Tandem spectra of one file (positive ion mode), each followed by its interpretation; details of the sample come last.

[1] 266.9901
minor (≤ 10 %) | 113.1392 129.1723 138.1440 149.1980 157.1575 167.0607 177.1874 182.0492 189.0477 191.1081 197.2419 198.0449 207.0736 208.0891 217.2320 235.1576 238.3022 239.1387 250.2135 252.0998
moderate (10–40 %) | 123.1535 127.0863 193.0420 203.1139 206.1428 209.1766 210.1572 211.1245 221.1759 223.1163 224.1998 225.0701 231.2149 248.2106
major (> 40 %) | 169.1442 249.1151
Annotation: Reads as inorganic or metal-containing ion. This scan alone may not settle the call. Retention 73.0 min.

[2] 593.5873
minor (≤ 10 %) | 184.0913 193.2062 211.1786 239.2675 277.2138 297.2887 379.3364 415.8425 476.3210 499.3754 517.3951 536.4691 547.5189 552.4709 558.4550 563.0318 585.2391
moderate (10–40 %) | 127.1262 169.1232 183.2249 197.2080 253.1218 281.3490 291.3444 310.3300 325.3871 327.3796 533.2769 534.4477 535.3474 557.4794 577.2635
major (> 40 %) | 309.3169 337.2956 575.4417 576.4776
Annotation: Best ion formula, uncertain: C39H77O3+. Much of the strong signal is not assigned to this ion. Retention 73.2 min.

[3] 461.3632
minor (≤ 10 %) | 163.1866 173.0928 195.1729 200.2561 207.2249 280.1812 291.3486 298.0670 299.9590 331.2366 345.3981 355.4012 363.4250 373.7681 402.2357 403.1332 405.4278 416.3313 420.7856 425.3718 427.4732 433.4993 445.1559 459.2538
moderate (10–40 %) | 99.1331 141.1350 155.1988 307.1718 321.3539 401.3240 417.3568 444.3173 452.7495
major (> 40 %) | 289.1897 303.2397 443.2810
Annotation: Best ion formula, uncertain: C29H49O4+. This scan alone may not settle the call. Much of the strong signal is not assigned to this ion. Retention 73.4 min.

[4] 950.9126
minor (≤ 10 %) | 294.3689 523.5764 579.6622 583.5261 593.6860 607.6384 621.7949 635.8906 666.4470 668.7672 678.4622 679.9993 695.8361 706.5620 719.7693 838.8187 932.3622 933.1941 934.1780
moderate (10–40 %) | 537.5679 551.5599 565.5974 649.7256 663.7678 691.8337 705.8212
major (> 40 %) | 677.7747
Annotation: Best ion formula, uncertain: C60H120NO6+. Retention 73.5 min.

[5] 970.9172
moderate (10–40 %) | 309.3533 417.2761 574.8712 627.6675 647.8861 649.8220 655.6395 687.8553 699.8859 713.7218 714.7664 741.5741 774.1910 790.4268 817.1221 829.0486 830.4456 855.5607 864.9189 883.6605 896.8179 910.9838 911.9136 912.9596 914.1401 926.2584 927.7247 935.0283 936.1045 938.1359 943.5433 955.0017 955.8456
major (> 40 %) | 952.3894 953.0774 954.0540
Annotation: Best ion formula, uncertain: C63H120NO5+. Retention 73.5 min.

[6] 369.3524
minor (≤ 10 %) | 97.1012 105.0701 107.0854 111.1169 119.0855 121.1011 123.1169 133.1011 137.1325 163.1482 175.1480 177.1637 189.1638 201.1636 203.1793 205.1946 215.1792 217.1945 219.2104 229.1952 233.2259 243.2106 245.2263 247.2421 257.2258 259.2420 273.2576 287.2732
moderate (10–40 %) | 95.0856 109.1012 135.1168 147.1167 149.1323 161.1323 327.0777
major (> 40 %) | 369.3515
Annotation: Composition C27H45+; not identified further. Likely class: Steroids and steroid derivatives. Retention 73.8 min.
Peaks:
- 95.0856: C7H11+
- 97.1012: C7H13+
- 105.0701: C8H9+
- 107.0854: C8H11+
- 109.1012: C8H13+
- 111.1169: C8H15+
- 119.0855: C9H11+
- 121.1011: C9H13+
- 123.1169: C9H15+
- 133.1011: C10H13+
- 135.1168: C10H15+
- 137.1325: C10H17+
- 147.1167: C11H15+
- 149.1323: C11H17+
- 161.1323: C12H17+
- 163.1482: C12H19+
- 175.1480: C13H19+ (C14H26 lost)
- 177.1637: C13H21+ (C14H24 lost)
- 189.1638: C14H21+ (C13H24 lost)
- 201.1636: C15H21+ (C12H24 lost)
- 203.1793: C15H23+ (C12H22 lost)
- 205.1946: C15H25+ (C12H20 lost)
- 215.1792: C16H23+ (C11H22 lost)
- 217.1945: C16H25+ (C11H20 lost)
- 219.2104: C16H27+ (C11H18 lost)
- 229.1952: C17H25+ (C10H20 lost)
- 233.2259: C17H29+ (C10H16 lost)
- 243.2106: C18H27+ (C9H18 lost)
- 245.2263: C18H29+ (C9H16 lost)
- 247.2421: C18H31+ (C9H14 lost)
- 257.2258: C19H29+ (C8H16 lost)
- 259.2420: C19H31+ (C8H14 lost)
- 273.2576: C20H33+ (C7H12 lost)
- 287.2732: C21H35+ (C6H10 lost)
- 369.3515: precursor

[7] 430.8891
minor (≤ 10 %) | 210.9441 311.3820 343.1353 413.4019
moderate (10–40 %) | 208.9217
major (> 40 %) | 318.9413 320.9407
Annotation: Reads as inorganic or metal-containing ion. Retention 74.0 min.

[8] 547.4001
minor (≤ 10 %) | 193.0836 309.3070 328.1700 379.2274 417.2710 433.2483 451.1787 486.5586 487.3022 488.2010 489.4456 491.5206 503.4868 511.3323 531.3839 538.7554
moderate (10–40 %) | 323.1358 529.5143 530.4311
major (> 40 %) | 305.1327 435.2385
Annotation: Composition C33H55O6+; not identified further. This scan alone may not settle the call. Much of the strong signal is not assigned to this ion. Retention 74.0 min.

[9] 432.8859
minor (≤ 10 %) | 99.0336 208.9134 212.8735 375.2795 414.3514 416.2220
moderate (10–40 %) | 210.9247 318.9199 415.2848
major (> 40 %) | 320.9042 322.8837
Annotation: Reads as inorganic or metal-containing ion. This scan alone may not settle the call. Retention 74.0 min.

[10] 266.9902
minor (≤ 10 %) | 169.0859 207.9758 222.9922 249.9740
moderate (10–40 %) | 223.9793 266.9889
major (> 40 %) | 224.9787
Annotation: Reads as inorganic or metal-containing ion. Retention 74.1 min.

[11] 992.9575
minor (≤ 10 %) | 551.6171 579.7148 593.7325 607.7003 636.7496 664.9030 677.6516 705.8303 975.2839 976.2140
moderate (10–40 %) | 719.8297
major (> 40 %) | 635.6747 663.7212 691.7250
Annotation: Best ion formula, uncertain: C63H126NO6+. Retention 74.3 min.

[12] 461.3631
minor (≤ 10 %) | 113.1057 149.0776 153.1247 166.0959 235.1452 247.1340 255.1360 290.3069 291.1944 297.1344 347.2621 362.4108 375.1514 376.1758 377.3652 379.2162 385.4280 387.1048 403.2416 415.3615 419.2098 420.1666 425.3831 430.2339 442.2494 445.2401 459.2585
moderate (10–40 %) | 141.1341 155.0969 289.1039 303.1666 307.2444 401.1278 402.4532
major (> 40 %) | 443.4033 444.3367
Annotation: Composition C29H49O4+; not identified further. This scan alone may not settle the call. Retention 74.4 min.

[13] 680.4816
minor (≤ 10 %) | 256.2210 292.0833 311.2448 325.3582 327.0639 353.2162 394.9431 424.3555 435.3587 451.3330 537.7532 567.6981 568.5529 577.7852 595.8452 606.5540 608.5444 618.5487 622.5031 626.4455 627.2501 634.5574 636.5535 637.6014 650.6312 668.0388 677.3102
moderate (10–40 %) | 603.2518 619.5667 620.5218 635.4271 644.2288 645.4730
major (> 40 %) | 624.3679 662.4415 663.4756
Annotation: Best ion formula, uncertain: C42H67NO4P+. Another ion of the same compound would help confirm this. Retention 74.5 min.

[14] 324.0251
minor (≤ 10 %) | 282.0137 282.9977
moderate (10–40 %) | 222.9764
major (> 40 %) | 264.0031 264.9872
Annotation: Precursor loses C2H4O2 to 264.0031. Ranked ion formulas (unconfirmed): C11H12NNaO7P+ (score 0.17, explains 100%). Retention 74.6 min.

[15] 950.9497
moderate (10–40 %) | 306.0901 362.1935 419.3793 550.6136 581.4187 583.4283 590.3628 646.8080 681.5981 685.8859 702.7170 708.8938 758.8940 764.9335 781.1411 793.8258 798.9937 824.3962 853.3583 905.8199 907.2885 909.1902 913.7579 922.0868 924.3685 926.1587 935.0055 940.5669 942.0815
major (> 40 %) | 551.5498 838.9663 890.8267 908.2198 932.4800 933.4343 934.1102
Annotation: Best ion formula, uncertain: C61H124NO5+. This scan alone may not settle the call. Retention 74.9 min.

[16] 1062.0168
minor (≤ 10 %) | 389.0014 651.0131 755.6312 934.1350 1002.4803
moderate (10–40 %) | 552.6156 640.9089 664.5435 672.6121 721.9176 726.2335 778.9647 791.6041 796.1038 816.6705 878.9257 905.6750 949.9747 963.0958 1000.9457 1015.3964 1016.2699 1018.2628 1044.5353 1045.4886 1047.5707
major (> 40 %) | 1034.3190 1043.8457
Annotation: Best ion formula, uncertain: C67H133N2O6+. Another ion of the same compound would help confirm this. Retention 74.9 min.

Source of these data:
Organism or sample type: Homo sapiens
Acquired on: LTQ Orbitrap Velos
Preparation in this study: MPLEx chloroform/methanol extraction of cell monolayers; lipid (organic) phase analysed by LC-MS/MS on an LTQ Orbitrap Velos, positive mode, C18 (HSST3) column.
Material: cultured lung cells, lipid extract
Strain: Calu-3
Method: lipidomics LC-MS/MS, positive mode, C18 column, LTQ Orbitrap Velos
Treatment: mock infection
Extract: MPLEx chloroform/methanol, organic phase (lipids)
Time: 0 h
Data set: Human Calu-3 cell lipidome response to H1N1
